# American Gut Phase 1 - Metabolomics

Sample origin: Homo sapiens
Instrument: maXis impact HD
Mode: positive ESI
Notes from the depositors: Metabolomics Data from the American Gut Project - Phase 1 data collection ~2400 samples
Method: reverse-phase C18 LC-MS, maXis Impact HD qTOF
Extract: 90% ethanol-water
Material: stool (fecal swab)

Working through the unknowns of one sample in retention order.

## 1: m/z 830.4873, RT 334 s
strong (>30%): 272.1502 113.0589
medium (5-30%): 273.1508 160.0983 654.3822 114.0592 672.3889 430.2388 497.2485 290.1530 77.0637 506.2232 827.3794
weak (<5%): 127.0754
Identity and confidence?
Tentative composition C42H72NO15+.
Assigned peaks: 654.3822 C34H56NO11+; 506.2232 C22H36NO12+; 430.2388 C28H32NO3+; 290.1530 C20H20NO+; 272.1502 C13H22NO5+; 127.0754 C7H11O2+; 113.0589 C6H9O2+

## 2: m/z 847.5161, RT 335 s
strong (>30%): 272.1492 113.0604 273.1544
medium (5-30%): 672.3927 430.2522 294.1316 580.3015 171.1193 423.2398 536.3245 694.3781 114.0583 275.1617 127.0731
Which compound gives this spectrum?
Tentative composition C42H75N2O15+. Another ion of the same compound would help confirm this.
Assigned peaks: 672.3927 C34H58NO12+; 430.2522 C32H32N+; 294.1316 C15H20NO5+; 272.1492 C13H22NO5+; 113.0604 C6H9O2+

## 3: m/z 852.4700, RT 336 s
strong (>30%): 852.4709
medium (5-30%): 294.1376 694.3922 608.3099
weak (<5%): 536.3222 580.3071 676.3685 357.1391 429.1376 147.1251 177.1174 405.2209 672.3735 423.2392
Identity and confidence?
Tentative composition C42H71NNaO15+. Another ion of the same compound would help confirm this.
Assigned peaks: 852.4709 C42H71NNaO15+ precursor; 694.3922 C40H56NO9+; 676.3685 C34H55NNaO11+; 536.3222 C29H46NO8+; 405.2209 C30H29O+; 357.1391 C13H25O11+

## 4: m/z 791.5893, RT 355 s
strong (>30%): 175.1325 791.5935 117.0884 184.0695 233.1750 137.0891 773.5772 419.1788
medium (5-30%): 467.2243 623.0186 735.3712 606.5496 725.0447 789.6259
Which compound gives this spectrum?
Tentatively the lipid PC 34:2;O (C42H80NO9P, [M+NH4]+).

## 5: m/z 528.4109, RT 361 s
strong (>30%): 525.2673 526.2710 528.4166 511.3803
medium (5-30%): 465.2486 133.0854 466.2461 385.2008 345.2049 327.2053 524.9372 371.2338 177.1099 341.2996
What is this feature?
Tentative composition C26H58NO9+. Some main peaks are unassigned, so the spectrum may be mixed.

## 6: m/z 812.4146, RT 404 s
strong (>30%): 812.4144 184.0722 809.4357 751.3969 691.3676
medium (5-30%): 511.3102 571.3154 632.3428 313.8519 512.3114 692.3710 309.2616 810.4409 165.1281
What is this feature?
No confident formula. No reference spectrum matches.

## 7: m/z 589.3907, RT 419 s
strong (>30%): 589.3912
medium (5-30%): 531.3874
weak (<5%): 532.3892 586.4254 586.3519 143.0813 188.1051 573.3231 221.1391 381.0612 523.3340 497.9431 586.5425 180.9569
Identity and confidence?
Likely CCCCCCCCCCCCCOCCOCCOCCOCCOCCOCCOCCOCC(=O)O or a close isomer (C29H58O10, [M+Na]+). This scan alone may not settle the call.
Assigned peaks: 589.3912 C29H58NaO10+ precursor; 221.1391 C10H21O5+
Structure candidates for C29H58O10 [M+Na]+, most likely first: CCCCCCCCCCCCCOCCOCCOCCOCCOCCOCCOCCOCC(=O)O 71%; none of these 29%

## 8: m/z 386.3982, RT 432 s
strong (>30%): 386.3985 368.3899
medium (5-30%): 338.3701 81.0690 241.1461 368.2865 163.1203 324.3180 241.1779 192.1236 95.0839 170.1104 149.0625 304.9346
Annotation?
Tentative composition C24H52NO2+.
Assigned peaks: 386.3985 C24H52NO2+ precursor; 368.3899 C24H50NO+; 81.0690 C6H9+
